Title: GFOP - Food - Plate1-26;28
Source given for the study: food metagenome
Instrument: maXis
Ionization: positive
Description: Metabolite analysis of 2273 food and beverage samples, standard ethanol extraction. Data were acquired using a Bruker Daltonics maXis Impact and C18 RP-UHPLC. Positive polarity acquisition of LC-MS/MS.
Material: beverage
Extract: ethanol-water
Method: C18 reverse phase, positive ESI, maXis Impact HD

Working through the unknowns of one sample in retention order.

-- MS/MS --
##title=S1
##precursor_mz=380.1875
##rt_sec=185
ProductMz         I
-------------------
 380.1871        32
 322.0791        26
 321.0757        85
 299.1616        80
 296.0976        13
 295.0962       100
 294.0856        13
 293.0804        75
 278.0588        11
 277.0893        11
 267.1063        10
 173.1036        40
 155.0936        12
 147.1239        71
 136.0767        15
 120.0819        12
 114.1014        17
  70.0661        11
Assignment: By mass alone: 147.1239 C5H15N4O+.

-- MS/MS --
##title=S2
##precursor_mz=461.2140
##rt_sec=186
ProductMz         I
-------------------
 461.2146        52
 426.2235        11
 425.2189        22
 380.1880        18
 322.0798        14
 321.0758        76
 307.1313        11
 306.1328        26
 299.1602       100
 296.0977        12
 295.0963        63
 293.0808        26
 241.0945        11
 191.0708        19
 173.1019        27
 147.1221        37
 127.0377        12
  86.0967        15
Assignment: Mass differences fit C6H10O5 to 299.1602. By mass alone: 86.0967 C5H12N+.

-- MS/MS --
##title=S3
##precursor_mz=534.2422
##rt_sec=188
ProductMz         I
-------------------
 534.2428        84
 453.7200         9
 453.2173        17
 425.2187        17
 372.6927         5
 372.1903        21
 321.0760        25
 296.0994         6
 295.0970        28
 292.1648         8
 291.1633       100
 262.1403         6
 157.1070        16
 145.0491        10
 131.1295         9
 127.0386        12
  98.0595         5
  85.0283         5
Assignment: Mass differences fit C6H10O5 to 372.1903. By mass alone: 131.1295 C5H15N4+, 127.0386 C6H7O3+, 85.0283 C4H5O2+.

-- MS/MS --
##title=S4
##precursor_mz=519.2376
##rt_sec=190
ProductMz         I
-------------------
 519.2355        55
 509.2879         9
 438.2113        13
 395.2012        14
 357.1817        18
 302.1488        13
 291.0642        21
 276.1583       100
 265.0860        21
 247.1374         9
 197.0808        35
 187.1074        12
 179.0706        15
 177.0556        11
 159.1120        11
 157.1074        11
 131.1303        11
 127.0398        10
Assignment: No annotation.

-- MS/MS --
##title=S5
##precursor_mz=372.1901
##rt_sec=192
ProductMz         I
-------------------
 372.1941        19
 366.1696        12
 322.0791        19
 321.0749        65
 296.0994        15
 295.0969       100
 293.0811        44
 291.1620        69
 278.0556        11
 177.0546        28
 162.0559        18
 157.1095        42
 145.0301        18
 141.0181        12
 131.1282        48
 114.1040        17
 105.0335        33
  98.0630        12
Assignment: By mass alone: 141.0181 C6H5O4+.

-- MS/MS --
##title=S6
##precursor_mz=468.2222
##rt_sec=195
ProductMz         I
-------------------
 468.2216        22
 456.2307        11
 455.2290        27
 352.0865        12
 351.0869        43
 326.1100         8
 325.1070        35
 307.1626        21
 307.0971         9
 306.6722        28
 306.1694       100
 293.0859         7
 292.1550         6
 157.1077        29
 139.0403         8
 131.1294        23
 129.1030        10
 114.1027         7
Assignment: Mass differences fit C6H10O5 to 306.1694. By mass alone: 157.1077 C6H13N4O+, 131.1294 C5H15N4+, 114.1027 C5H12N3+.

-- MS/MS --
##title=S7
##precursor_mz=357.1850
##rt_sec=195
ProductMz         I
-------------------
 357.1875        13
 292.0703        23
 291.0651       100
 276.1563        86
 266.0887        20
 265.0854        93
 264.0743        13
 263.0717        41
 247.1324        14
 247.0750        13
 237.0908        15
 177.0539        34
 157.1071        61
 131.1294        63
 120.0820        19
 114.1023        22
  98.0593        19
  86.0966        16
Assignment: By mass alone: 131.1294 C5H15N4+, 114.1023 C5H12N3+, 86.0966 C5H12N+.

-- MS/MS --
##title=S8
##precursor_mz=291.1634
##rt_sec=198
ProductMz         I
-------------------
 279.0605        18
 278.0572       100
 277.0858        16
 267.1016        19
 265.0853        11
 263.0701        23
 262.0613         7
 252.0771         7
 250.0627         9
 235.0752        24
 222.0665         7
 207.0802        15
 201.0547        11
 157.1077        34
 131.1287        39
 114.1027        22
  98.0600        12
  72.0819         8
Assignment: By mass alone: 131.1287 C5H15N4+, 114.1027 C5H12N3+.

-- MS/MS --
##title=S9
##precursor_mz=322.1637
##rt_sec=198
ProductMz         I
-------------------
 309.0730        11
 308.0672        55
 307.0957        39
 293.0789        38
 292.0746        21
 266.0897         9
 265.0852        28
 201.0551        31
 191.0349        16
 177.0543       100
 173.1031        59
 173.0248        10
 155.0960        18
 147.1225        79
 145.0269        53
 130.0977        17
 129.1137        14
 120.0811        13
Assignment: By mass alone: 173.1031 C6H13N4O2+, 130.0977 C5H12N3O+, 129.1137 C5H13N4+, 120.0811 C8H10N+.

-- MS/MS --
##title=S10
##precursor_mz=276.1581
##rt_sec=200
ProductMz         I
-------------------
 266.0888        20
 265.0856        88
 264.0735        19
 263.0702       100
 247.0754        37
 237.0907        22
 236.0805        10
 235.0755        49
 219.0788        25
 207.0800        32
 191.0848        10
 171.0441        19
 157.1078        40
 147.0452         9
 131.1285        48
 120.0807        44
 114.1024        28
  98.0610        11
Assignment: By mass alone: 157.1078 C6H13N4O+, 131.1285 C5H15N4+, 120.0807 C8H10N+, 114.1024 C5H12N3+.

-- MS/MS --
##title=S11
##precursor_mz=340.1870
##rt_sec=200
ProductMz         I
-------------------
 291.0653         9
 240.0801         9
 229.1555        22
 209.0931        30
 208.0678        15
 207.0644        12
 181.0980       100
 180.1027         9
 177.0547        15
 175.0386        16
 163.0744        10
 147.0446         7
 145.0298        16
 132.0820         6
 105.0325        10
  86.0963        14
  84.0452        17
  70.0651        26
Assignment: Tentative composition C16H26N3O5+. This spectrum alone may not be enough to confirm it.

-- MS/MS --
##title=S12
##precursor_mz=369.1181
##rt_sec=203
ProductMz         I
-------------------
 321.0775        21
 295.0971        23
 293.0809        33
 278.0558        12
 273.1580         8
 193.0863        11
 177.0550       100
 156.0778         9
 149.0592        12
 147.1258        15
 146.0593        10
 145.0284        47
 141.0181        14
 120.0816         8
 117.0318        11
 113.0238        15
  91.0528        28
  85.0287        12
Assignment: Tentatively 3-O-Feruloylquinic acid, COc1cc(C=CC(=O)OC2CC(O)(C(=O)O)CC(O)C2O)ccc1O (C17H20O9, [M+H]+).
Peak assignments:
- 193.0863 C11H13O3+ loss of C6H8O6
- 177.0550 C10H9O3+ loss of C7H12O6
- 149.0592 C9H9O2+
- 145.0284 C9H5O2+
- 141.0181 C6H5O4+
- 113.0238 C5H5O3+
- 85.0287 C4H5O2+
Structure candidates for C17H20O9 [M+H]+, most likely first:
- 3-O-Feruloylquinic acid, COc1cc(C=CC(=O)OC2CC(O)(C(=O)O)CC(O)C2O)ccc1O (0.58)
- COc1ccc(C=CC(=O)OC2CC(O)(C(=O)O)CC(O)C2O)cc1O (0.05)
- COc1cc(C=CC(=O)OC2CC(O)(OC=O)CC(O)C2O)ccc1O (0.03)
- something else (0.34)

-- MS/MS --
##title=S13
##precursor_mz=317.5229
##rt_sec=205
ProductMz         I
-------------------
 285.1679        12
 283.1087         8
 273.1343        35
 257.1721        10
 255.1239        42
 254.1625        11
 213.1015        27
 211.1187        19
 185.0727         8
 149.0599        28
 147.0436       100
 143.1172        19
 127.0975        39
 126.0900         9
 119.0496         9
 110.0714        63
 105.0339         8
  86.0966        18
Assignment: By mass alone: 110.0714 C5H8N3+, 86.0966 C5H12N+.

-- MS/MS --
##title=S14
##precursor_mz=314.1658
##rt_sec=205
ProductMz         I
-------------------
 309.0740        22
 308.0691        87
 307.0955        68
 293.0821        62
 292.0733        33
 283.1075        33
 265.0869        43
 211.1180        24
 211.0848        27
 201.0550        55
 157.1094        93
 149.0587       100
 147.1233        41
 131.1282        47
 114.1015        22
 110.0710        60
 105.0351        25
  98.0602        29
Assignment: By mass alone: 147.1233 C5H15N4O+, 110.0710 C5H8N3+, 98.0602 C5H8NO+.

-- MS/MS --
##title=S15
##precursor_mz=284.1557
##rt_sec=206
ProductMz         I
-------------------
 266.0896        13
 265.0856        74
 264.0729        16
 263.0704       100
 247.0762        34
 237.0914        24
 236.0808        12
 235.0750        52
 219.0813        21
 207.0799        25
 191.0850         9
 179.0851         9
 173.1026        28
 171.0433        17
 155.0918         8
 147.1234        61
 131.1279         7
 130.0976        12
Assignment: By mass alone: 147.1234 C5H15N4O+, 130.0976 C5H12N3O+.

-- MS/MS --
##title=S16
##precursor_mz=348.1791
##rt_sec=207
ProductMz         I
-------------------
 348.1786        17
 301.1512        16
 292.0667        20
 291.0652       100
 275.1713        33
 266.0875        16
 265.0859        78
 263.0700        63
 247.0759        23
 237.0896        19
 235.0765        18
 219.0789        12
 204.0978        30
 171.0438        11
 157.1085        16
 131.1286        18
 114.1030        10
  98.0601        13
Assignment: By mass alone: 157.1085 C6H13N4O+, 131.1286 C5H15N4+, 98.0601 C5H8NO+.

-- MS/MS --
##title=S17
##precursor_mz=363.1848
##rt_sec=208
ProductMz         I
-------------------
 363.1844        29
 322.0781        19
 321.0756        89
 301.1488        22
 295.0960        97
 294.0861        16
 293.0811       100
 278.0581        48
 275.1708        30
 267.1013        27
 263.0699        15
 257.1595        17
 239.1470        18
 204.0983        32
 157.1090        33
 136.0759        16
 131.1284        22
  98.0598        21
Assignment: By mass alone: 136.0759 C8H10NO+, 131.1284 C5H15N4+, 98.0598 C5H8NO+.

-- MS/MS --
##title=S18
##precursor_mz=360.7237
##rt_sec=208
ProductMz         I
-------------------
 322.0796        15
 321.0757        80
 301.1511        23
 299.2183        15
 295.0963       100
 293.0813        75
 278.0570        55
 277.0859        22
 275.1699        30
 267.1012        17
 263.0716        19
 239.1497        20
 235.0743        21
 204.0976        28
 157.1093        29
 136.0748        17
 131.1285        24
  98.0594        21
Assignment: By mass alone: 131.1285 C5H15N4+.

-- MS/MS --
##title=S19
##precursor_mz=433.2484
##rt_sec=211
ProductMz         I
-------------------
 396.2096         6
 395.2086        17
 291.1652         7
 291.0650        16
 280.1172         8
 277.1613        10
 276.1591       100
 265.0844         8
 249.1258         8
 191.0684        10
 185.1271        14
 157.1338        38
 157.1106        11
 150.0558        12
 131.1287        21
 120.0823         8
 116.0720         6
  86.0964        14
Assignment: By mass alone: 157.1338 C8H17N2O+, 131.1287 C5H15N4+, 86.0964 C5H12N+.

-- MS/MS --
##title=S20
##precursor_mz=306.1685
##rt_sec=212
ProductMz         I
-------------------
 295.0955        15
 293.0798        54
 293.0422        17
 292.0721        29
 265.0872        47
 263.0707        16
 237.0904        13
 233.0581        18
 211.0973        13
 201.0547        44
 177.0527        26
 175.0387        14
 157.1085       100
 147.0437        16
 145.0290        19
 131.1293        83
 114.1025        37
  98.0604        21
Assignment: By mass alone: 157.1085 C6H13N4O+, 131.1293 C5H15N4+, 114.1025 C5H12N3+, 98.0604 C5H8NO+.

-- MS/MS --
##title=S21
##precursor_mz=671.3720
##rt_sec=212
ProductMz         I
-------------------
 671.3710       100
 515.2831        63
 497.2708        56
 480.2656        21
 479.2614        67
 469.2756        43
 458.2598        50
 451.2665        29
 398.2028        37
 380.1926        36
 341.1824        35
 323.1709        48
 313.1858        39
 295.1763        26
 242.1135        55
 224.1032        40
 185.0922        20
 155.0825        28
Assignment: Tentatively CC(C)C(NC(=O)CNC(=O)C(NC(=O)C(CO)NC(=O)C1CCCN1C(=O)CNC(=O)C(NC(=O)CN)C(C)C)C(C)C)C(=O)O or a related isomer (C29H50N8O10, [M+H]+). Likely class: Polypeptides.
Peak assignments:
- 671.3710 C29H51N8O10+ (precursor)
- 497.2708 C22H37N6O7+ loss of C7H14N2O3
- 479.2614 C22H35N6O6+ loss of C7H16N2O4
- 458.2598 C20H36N5O7+
- 451.2665 C21H35N6O5+
- 295.1763 C14H23N4O3+
- 242.1135 C10H16N3O4+
- 224.1032 C10H14N3O3+
- 185.0922 C8H13N2O3+
Structure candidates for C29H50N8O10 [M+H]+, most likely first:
- CC(C)C(NC(=O)CNC(=O)C(NC(=O)C(CO)NC(=O)C1CCCN1C(=O)CNC(=O)C(NC(=O)CN)C(C)C)C(C)C)C(=O)O (0.41)
- something else (0.59)

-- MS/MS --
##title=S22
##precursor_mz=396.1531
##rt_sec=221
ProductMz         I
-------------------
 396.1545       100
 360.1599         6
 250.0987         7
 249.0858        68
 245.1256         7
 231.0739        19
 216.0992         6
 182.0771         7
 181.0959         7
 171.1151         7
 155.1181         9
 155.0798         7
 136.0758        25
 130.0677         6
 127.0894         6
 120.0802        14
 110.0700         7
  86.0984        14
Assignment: Likely formula C19H23N3O5 ([M+Na]+, ion C19H23N3NaO5+). This ion alone may not settle the call.
Peak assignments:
- 396.1545 C19H23N3NaO5+ (precursor)
- 250.0987 C17H14O2+•
- 249.0858 C12H13N2O4+ loss of C7H10NNaO
- 245.1256 C12H18N2NaO2+ loss of C7H5NO3
- 231.0739 C10H12N2NaO3+ loss of C9H11NO2
- 216.0992 C11H15NNaO2+ loss of C8H8N2O3
- 182.0771 C4H12N3O5+
- 155.1181 C8H15N2O+
- 155.0798 C5H12N2NaO2+
- 136.0758 C8H10NO+
- 120.0802 C8H10N+

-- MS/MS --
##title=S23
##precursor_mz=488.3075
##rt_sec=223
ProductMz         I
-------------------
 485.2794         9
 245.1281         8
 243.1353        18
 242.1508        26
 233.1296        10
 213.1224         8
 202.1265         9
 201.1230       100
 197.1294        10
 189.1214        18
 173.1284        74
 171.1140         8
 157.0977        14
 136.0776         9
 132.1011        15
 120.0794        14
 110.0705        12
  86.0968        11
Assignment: Tentative composition C22H42N5O7+. This spectrum alone may not be enough to confirm it.
Peak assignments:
- 245.1281 C14H17N2O2+
- 213.1224 C10H17N2O3+
- 201.1230 C9H17N2O3+
- 173.1284 C8H17N2O2+
- 157.0977 C7H13N2O2+
- 132.1011 C6H14NO2+
- 110.0705 C5H8N3+
- 86.0968 C5H12N+

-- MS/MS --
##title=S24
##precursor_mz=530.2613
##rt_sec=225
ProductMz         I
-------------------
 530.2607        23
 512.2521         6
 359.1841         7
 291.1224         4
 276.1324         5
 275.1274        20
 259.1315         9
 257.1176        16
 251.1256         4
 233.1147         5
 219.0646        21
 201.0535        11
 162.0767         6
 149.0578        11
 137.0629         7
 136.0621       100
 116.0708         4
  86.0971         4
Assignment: Tentative composition C26H36N5O7+.
Peak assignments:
- 530.2607 C26H36N5O7+ (precursor)
- 359.1841 C21H27O5+ loss of C5H9N5O2
- 291.1224 C16H19O5+
- 275.1274 C16H19O4+
- 257.1176 C16H17O3+
- 219.0646 C12H11O4+
- 149.0578 C7H7N3O+•
- 136.0621 C5H6N5+
- 116.0708 C5H10NO2+

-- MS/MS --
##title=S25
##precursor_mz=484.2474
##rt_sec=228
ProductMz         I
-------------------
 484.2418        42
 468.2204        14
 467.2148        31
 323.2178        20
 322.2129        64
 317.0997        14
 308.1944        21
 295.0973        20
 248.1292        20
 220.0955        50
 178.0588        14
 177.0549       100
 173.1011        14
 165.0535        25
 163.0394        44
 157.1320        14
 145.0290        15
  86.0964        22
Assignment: By mass alone: 86.0964 C5H12N+.
